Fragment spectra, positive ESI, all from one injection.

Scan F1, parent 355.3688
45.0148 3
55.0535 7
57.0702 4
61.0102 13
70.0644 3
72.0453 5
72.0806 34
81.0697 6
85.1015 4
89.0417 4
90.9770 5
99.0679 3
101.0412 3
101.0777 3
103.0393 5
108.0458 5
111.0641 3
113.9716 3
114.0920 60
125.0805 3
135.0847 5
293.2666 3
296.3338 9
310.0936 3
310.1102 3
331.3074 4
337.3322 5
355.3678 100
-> Ion C22H47N2O+, likely [M+H]+ of C22H46N2O; structure open. Likely class: Carboximidic acids and derivatives. Retention time: 15.9 min.
Peak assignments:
  55.0535 C4H7+
  57.0702 C4H9+
  70.0644 C4H8N+
  72.0453 C3H6NO+
  72.0806 C4H10N+
  81.0697 C6H9+
  85.1015 C6H13+
  114.0920 C6H12NO+
  355.3678 C22H47N2O+ precursor
Possible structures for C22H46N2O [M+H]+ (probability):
  0.18 CCCCCCCCCCCCCCCCNCCCCNC(C)=O
  0.82 none of these

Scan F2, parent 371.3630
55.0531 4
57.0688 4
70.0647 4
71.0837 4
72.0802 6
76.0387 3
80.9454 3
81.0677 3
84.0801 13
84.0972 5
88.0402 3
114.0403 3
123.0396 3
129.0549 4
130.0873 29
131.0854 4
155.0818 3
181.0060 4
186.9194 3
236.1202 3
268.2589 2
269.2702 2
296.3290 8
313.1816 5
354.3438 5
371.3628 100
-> Best ion formula, uncertain: C22H47N2O2+. A better scan would help confirm this. Retention time: 15.5 min.

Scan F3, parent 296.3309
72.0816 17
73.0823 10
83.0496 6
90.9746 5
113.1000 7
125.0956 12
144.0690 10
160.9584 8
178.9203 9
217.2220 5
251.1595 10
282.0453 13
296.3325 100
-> Best ion formula, uncertain: C20H42N+. Retention time: 13.5 min.

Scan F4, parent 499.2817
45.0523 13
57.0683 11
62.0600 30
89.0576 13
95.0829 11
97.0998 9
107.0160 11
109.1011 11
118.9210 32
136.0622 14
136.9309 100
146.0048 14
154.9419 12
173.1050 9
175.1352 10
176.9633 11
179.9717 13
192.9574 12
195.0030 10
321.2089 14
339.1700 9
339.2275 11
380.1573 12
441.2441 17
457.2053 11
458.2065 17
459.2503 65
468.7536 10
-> By mass alone: 109.1011 C8H13+, 62.0600 C2H8NO+. No formula scored well. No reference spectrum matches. Retention time: 17.1 min.

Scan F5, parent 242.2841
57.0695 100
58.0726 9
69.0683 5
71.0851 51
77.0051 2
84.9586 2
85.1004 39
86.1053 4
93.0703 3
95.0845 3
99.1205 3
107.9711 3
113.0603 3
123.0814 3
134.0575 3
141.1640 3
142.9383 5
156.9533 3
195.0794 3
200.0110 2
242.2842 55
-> Ion formula C16H36N+; adduct and structure open. Likely class: Organonitrogen compounds. A better scan would help confirm this. Retention time: 16.0 min.
Peak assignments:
  57.0695 C4H9+
  71.0851 C5H11+
  85.1004 C6H13+
  242.2842 C16H36N+ precursor

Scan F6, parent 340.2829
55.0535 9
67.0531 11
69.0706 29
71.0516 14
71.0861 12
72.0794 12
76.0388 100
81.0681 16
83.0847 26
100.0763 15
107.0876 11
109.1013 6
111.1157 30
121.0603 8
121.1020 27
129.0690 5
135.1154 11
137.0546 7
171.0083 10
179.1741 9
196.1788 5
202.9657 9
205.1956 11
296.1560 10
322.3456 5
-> Ion C20H38NO3+, likely [M+H]+ of C20H37NO3; structure open. Likely class: Carboxylic acids and derivatives. Retention time: 18.5 min.
Peak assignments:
  55.0535 C4H7+
  69.0706 C5H9+
  71.0861 C5H11+
  76.0388 C2H6NO2+
  83.0847 C6H11+
  100.0763 C5H10NO+
  109.1013 C8H13+
  121.1020 C9H13+
  129.0690 C10H9+
  205.1956 C15H25+

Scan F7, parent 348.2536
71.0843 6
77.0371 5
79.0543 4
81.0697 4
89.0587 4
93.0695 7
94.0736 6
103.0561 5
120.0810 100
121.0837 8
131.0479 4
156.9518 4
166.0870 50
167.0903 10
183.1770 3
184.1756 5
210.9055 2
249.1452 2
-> Ion formula C21H34NO3+; adduct and structure open. A better scan would help confirm this. Retention time: 17.0 min.
Peak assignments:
  93.0695 C7H9+
  120.0810 C8H10N+
  166.0870 C9H12NO2+

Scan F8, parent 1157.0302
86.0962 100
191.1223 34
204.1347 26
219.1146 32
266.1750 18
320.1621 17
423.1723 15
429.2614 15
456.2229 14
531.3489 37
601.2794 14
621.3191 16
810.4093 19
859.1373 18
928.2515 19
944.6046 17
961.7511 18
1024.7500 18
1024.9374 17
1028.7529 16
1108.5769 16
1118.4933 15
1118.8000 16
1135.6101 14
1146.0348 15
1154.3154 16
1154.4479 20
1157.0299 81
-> By mass alone: 86.0962 C5H12N+. Possible markers: 86.0962 (leucine or isoleucine immonium). No formula scored well. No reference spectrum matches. Retention time: 12.0 min.

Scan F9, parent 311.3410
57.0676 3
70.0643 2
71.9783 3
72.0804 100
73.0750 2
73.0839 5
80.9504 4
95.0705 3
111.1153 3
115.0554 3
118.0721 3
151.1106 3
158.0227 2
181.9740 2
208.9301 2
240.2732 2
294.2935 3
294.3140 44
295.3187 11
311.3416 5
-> Neutral losses: NH3 to 294.3140. Ranked ion formulas (unconfirmed): C20H43N2+ (38% of fragment height). The first would be C20H42N2 as [M+H]+. Assuming C20H43N2+: peaks explained: 294.3140 C20H40N+, 72.0804 C4H10N+. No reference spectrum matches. Retention time: 12.8 min.

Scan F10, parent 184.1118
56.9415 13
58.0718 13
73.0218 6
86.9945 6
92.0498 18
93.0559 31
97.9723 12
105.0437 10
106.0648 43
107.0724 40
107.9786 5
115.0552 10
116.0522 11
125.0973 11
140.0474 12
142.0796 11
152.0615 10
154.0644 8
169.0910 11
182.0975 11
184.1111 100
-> Tentatively 3-Methyl-N-phenylaniline, Cc1cccc(Nc2ccccc2)c1 (C13H13N, [M+H]+). Retention time: 15.4 min.

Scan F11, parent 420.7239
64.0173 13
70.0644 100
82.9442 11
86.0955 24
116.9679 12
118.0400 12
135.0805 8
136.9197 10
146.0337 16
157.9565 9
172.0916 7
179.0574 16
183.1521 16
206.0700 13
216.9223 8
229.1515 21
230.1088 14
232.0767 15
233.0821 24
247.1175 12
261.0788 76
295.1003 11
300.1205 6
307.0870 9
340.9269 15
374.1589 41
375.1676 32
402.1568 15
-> By mass alone: 86.0955 C5H12N+, 70.0644 C4H8N+, 64.0173 C4H2N+. Possible markers: 86.0955 (leucine or isoleucine immonium), 70.0644 (proline immonium). No formula scored well. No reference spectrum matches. Retention time: 14.6 min.

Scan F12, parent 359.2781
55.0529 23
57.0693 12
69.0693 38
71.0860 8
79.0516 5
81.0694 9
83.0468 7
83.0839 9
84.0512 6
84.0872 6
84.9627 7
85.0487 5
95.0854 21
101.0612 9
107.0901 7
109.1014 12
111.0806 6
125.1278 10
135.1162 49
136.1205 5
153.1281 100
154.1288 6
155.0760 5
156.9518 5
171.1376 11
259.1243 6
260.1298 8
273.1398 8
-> Ion C20H39O5+, likely [M+H]+ of C20H38O5; structure open. Retention time: 17.0 min.
Peak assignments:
  57.0693 C4H9+
  69.0693 C5H9+
  71.0860 C5H11+
  81.0694 C6H9+
  95.0854 C7H11+
  109.1014 C8H13+
  111.0806 C7H11O+
  135.1162 C10H15+
  153.1281 C10H17O+
  171.1376 C10H19O2+
Possible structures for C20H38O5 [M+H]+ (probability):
  0.10 10-(10-hydroxydecanoyloxy)decanoic acid, O=C(O)CCCCCCCCCOC(=O)CCCCCCCCCO (in silico)
  0.06 3-(10-hydroxydecanoyloxy)decanoic acid, CCCCCCCC(CC(=O)O)OC(=O)CCCCCCCCCO
  0.84 none of these

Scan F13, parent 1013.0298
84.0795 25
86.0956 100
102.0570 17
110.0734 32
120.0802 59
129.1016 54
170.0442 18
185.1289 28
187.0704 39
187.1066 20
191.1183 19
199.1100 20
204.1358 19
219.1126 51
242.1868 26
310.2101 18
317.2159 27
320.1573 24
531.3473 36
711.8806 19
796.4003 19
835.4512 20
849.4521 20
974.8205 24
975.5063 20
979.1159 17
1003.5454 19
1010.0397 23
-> By mass alone: 120.0802 C8H10N+, 86.0956 C5H12N+. Possible markers: 120.0802 (phenylalanine immonium), 86.0956 (leucine or isoleucine immonium). No formula scored well. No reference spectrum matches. Retention time: 12.0 min.

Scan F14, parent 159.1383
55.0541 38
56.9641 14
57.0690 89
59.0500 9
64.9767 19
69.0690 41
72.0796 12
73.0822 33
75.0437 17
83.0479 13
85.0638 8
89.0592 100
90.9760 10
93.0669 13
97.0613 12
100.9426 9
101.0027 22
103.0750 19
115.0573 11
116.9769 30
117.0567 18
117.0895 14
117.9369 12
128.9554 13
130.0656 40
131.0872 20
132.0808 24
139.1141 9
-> Ion C9H19O2+, likely [M+H]+ of C9H18O2; structure open. Retention time: 14.0 min.

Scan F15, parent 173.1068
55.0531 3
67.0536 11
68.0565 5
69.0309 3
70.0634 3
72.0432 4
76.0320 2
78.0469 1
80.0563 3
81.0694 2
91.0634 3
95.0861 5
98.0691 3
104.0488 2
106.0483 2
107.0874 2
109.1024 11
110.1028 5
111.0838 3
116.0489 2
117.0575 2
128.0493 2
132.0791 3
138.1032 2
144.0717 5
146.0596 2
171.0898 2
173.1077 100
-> Best ion formula, uncertain: C11H13N2+. Retention time: 18.3 min.

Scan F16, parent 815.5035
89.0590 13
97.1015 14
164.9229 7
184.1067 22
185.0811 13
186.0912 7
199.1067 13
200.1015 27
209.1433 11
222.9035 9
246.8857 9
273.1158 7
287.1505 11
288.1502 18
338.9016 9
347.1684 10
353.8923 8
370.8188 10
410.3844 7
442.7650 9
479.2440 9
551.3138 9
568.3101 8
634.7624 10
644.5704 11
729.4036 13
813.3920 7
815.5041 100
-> By mass alone: 97.1015 C7H13+, 89.0590 C4H9O2+. Possible markers: 89.0590 (polyethylene glycol unit). No formula scored well. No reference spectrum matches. Retention time: 17.3 min.

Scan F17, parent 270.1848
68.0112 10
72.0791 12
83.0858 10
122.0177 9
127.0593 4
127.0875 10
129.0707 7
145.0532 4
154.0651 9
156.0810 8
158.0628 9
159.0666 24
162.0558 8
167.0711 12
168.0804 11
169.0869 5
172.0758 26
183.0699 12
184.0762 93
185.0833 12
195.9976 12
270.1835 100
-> Ranked ion formulas (unconfirmed): C18H24NO+ (46% of fragment height). The first would be C18H23NO as [M+H]+. Assuming C18H24NO+: assigned ions: 184.0762 C12H10NO+, 172.0758 C11H10NO+, 168.0804 C12H10N+, 156.0810 C11H10N+, 154.0651 C11H8N+, 129.0707 C10H9+, 83.0858 C6H11+. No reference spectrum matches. Retention time: 14.9 min.

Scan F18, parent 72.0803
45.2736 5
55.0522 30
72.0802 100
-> Best ion formula, uncertain: C4H10N+. May be an in-source fragment. Retention time: 13.5 min.

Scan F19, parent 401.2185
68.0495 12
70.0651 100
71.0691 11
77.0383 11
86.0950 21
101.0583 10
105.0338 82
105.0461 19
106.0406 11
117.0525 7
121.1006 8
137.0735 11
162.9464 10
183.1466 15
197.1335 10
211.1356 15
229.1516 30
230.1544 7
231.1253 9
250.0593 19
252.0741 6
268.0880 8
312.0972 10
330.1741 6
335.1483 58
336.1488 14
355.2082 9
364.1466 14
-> By mass alone: 121.1006 C9H13+, 77.0383 C6H5+, 70.0651 C4H8N+, 68.0495 C4H6N+. Possible markers: 70.0651 (proline immonium). No formula scored well. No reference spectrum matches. Retention time: 14.7 min.

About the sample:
Sample origin: Pseudomonas aeruginosa
Mass spectrometer: timsTOF Pro
Preparation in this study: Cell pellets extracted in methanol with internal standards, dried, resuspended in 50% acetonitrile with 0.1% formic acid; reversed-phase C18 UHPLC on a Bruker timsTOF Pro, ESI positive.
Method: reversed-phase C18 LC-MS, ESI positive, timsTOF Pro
Material: bacterial cell pellet
Extract: methanol
Strain: isolate F1764
Medium: LB medium
Time: grown to OD600 about 2
Study: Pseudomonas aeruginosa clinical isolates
Keywords: Pseudomonas aeruginosa
